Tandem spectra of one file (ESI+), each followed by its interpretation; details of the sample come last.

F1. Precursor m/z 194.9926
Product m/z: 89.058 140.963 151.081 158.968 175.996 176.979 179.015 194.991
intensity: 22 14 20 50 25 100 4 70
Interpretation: Composition C6H4NaO6+; not identified further. A better scan would help confirm this. RT = 91 s.
Ranked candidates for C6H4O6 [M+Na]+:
Tetrahydroxyquinone, O=C1C(O)=C(O)C(=O)C(O)=C1O: 0.12
3,5-dihydroxy-4-oxo-4H-pyran-2-carboxylic acid, O=C(O)c1occ(O)c(=O)c1O: 0.08
something else: 0.80

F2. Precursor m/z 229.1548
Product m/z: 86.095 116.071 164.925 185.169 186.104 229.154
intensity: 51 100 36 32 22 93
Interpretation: [M+H]+ of C11H20N2O3; a weak lead is H-Ile-Pro-OH, CCC(C)C(N)C(=O)N1CCCC1C(=O)O or something close to it. RT = 94 s.
Peak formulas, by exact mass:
86.095 C5H12N+ (C6H9NO3 lost)
116.071 C5H10NO2+ (C6H11NO lost)
229.154 C11H21N2O3+ precursor
Ranked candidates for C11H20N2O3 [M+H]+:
H-Ile-Pro-OH, CCC(C)C(N)C(=O)N1CCCC1C(=O)O: 0.40
Leucylproline, CC(C)CC(N)C(=O)N1CCCC1C(=O)O: 0.05
something else: 0.55

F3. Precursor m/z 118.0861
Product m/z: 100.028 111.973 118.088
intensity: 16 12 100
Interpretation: Tentative composition C5H12NO2+. A better scan would help confirm this. RT = 94 s

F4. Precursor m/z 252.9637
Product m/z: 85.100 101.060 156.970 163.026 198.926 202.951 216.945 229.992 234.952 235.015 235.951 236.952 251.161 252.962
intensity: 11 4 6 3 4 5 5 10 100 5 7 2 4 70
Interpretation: Reads as inorganic or metal-containing ion. RT = 103 s

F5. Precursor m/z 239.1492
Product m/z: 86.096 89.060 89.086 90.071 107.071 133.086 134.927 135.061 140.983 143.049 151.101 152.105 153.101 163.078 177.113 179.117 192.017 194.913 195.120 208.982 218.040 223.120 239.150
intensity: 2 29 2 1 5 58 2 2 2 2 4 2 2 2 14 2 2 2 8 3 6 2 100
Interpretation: [M+H]+ of C10H22O6, probably pentaethylene glycol, OCCOCCOCCOCCOCCO. A better scan would help confirm this. RT = 104 s.
Peak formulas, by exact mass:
89.060 C4H9O2+ (C6H14O4 lost)
107.071 C4H11O3+ (C6H12O3 lost)
133.086 C6H13O3+ (C4H10O3 lost)
177.113 C8H17O4+ (C2H6O2 lost)
239.150 C10H23O6+ precursor
Ranked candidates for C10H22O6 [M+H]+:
pentaethylene glycol, OCCOCCOCCOCCOCCO: 0.83
something else: 0.17

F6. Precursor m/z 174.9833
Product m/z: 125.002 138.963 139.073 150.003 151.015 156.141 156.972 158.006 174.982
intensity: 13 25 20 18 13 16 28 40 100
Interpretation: Reads as inorganic or metal-containing ion. A better scan would help confirm this. RT = 104 s

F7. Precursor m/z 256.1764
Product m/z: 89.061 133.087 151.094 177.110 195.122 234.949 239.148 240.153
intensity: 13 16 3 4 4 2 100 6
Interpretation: Likely pentaethylene glycol, OCCOCCOCCOCCOCCO or a close isomer (C10H22O6, [M+NH4]+). Class: Organooxygen compounds. RT = 109 s.
Peak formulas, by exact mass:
89.061 C4H9O2+ (C6H17NO4 lost)
133.087 C6H13O3+ (C4H13NO3 lost)
195.122 C8H19O5+ (C2H7NO lost)
239.148 C10H23O6+ (NH3 lost)
Ranked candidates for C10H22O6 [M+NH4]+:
pentaethylene glycol, OCCOCCOCCOCCOCCO: 0.44
something else: 0.56

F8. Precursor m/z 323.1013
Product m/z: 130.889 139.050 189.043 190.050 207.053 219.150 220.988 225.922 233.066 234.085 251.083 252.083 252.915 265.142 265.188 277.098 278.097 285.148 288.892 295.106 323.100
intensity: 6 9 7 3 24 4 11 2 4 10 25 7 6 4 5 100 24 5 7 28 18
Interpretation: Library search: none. No confident formula. Precursor loses CO to 295.106, CH2O2 to 277.098. RT = 109 s

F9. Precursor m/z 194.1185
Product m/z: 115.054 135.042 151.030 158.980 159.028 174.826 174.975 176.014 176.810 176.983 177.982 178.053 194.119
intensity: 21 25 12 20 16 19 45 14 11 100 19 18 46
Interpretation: Tentative composition C11H16NO2+. A better scan would help confirm this. Much of the strong signal is not assigned to this ion. RT = 115 s

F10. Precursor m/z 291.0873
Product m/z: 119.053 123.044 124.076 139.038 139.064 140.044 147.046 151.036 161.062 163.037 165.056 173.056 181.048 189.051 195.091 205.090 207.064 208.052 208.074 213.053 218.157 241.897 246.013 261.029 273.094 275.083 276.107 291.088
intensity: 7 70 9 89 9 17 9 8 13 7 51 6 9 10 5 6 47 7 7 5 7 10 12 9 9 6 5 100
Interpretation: [M+H]+ of C15H14O6, probably epicatechin, Oc1cc(O)c2c(c1)OC(c1ccc(O)c(O)c1)C(O)C2. RT = 116 s.
Peak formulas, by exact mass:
123.044 C7H7O2+ (C8H8O4 lost)
139.038 C7H7O3+ (C8H8O3 lost)
147.046 C9H7O2+ (C6H8O4 lost)
165.056 C9H9O3+ (C6H6O3 lost)
181.048 C9H9O4+ (C6H6O2 lost)
207.064 C11H11O4+ (C4H4O2 lost)
213.053 C13H9O3+ (C2H6O3 lost)
291.088 C15H15O6+ precursor
Ranked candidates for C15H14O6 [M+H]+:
epicatechin, Oc1cc(O)c2c(c1)OC(c1ccc(O)c(O)c1)C(O)C2: 0.80
something else: 0.20

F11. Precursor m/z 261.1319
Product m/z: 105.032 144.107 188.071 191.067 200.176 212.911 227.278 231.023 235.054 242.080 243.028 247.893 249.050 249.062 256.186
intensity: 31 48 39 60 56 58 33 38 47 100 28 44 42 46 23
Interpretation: Tentative composition C10H22NaO6+. This ion alone may not settle the call. Much of the strong signal is not assigned to this ion. RT = 121 s

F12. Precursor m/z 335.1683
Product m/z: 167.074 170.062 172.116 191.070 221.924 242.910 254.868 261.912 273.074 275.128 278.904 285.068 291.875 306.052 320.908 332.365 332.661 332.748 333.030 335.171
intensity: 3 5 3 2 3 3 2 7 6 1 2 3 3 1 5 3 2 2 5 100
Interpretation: Composition C13H28NaO8+; not identified further. This ion alone may not settle the call. RT = 122 s

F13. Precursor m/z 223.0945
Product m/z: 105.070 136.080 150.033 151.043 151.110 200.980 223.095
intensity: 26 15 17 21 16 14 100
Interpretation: Tentative composition C12H15O4+. May be an in-source fragment. RT = 122 s

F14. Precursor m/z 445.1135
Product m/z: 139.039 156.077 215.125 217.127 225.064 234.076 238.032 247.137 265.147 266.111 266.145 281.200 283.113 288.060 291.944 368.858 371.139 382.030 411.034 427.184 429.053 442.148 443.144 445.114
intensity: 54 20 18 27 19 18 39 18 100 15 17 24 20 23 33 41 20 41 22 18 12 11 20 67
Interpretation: Composition C20H22NaO10+; not identified further. This ion alone may not settle the call. Much of the strong signal is not assigned to this ion. RT = 123 s

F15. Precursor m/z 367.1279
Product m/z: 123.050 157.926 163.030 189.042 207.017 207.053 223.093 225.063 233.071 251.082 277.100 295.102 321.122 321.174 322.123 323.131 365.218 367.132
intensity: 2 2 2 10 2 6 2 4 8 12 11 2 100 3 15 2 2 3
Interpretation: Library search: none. Formula candidates: C20H19N2O5+, score 0.71; C18H18F3N2O3+, score 0.13. The first would be C20H18N2O5 as [M+H]+. Under C20H19N2O5+: peaks explained: 321.122 C19H17N2O3+, 277.100 C17H13N2O2+, 251.082 C15H11N2O2+, 233.071 C15H9N2O+. Precursor loses CH2O2 to 321.122. RT = 126 s

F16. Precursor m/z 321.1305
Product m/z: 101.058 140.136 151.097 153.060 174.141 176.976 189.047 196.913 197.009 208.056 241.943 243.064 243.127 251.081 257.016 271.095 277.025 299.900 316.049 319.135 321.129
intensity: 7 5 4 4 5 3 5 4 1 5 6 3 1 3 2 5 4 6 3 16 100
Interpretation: Composition C12H26KO7+; not identified further. This ion alone may not settle the call. RT = 126 s

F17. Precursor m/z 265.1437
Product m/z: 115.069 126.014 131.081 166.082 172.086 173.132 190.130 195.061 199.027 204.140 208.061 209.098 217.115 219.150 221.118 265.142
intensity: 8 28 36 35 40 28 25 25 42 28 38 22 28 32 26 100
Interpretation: Tentative composition C15H21O4+. A better scan would help confirm this. Much of the strong signal is not assigned to this ion. RT = 127 s

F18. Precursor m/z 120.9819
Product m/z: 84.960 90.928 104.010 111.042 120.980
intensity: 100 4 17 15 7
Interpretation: Reads as inorganic or metal-containing ion. A better scan would help confirm this. RT = 128 s

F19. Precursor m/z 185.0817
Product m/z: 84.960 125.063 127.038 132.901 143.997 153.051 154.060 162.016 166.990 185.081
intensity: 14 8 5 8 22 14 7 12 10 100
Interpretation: C9H13O4+; most likely C9H12O4 as [M+H]+. No structure assigned. RT = 132 s

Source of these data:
Organism or sample type: Homo sapiens
MS platform: maXis
Preparation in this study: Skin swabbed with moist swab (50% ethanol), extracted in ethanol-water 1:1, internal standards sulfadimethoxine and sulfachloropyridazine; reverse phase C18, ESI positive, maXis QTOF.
Material: facial skin swab
Extract: ethanol-water 1:1
Clinical group: healthy
Method: C18 reverse phase, ESI positive, maXis
Title: Shiseido skin samples
Accession: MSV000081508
